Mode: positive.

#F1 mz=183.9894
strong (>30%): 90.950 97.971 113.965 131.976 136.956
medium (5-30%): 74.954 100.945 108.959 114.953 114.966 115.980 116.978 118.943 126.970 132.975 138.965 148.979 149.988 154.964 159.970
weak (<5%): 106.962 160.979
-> Reads as inorganic or metal-containing ion. Elutes at 4.8 min.

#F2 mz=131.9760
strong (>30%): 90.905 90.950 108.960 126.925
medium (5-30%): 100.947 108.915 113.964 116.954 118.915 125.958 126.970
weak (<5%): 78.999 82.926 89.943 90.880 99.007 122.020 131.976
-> Reads as inorganic or metal-containing ion. Elutes at 4.9 min.

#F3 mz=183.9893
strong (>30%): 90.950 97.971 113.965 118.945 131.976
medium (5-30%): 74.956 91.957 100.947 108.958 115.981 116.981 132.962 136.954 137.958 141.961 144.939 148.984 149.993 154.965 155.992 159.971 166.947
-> Reads as inorganic or metal-containing ion. Elutes at 4.9 min.

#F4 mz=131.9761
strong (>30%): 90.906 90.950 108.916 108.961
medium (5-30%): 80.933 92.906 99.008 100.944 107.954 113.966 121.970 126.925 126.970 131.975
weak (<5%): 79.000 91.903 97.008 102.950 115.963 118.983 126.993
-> Reads as inorganic or metal-containing ion. Elutes at 4.9 min.

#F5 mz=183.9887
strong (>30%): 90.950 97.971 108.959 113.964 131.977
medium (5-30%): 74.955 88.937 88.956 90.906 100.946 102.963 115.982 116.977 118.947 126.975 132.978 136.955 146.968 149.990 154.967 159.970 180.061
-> Reads as inorganic or metal-containing ion. Elutes at 4.9 min.

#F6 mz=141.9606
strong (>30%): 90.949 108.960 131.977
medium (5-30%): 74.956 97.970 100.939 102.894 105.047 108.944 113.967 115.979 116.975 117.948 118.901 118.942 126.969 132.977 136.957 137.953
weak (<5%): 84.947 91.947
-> Reads as inorganic or metal-containing ion. Elutes at 4.9 min.

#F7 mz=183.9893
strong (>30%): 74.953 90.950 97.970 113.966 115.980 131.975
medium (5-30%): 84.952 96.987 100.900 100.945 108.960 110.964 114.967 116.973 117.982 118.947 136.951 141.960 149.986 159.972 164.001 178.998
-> Reads as inorganic or metal-containing ion. Elutes at 4.9 min.

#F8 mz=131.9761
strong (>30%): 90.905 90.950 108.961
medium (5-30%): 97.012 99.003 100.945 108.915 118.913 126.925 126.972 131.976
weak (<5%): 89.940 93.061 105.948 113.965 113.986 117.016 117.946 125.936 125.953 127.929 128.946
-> Reads as inorganic or metal-containing ion. Elutes at 4.9 min.

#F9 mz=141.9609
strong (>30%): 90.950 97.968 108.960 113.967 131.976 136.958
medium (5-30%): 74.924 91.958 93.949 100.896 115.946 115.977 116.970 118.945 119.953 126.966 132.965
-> Reads as inorganic or metal-containing ion. Elutes at 4.9 min.

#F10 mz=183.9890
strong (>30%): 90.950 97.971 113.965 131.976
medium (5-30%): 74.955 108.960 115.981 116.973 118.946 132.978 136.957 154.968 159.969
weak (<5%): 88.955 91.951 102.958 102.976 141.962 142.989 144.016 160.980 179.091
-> Reads as inorganic or metal-containing ion. Elutes at 4.9 min.

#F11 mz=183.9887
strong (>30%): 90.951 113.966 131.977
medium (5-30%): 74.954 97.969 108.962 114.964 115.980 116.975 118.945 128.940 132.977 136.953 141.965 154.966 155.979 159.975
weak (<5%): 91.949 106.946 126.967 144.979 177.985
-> Reads as inorganic or metal-containing ion. Elutes at 5.0 min.

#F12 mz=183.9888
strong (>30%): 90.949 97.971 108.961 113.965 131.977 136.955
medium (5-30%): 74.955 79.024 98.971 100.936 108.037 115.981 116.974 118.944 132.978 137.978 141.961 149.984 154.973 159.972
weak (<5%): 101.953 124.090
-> Reads as inorganic or metal-containing ion. Elutes at 5.0 min.

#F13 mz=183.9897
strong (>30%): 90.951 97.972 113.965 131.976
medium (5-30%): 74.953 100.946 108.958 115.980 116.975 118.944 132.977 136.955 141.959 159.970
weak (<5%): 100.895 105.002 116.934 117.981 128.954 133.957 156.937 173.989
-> Reads as inorganic or metal-containing ion. Elutes at 5.0 min.

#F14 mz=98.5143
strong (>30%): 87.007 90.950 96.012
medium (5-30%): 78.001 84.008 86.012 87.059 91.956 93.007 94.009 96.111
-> Unassigned. Elutes at 5.0 min.

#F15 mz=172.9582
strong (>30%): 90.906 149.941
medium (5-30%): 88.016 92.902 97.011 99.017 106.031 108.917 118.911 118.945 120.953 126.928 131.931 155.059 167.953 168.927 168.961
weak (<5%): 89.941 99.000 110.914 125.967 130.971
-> Reads as inorganic or metal-containing ion. Elutes at 5.1 min.

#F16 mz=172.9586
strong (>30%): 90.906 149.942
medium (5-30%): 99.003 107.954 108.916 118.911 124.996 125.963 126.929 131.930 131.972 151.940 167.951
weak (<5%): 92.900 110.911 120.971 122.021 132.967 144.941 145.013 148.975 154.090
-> Reads as inorganic or metal-containing ion. Elutes at 5.1 min.

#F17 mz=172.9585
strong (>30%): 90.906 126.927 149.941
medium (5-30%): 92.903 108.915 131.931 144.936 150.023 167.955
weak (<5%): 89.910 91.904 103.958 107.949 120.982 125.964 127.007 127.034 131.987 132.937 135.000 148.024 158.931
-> Reads as inorganic or metal-containing ion. Elutes at 5.1 min.

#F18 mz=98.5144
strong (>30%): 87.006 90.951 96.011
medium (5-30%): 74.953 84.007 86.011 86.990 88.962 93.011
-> No confident match or formula. Elutes at 5.2 min.

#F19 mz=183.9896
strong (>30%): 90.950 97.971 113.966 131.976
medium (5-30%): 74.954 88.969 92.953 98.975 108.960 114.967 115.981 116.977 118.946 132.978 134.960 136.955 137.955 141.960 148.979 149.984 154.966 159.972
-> Reads as inorganic or metal-containing ion. Elutes at 5.2 min.

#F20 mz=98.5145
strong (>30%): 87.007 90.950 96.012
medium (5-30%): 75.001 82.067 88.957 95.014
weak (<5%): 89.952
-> No annotation. Elutes at 5.2 min.

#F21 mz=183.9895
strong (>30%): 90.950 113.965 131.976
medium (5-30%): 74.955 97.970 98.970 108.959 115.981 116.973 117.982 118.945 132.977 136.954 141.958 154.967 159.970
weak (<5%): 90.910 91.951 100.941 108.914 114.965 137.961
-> Reads as inorganic or metal-containing ion. Elutes at 5.2 min.

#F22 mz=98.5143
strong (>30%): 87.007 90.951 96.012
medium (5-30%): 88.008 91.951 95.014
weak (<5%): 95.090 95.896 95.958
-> No annotation. Elutes at 5.3 min.

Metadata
Organisms in the study include: Mus musculus, Trypanosoma cruzi
Acquired on: maXis
Title: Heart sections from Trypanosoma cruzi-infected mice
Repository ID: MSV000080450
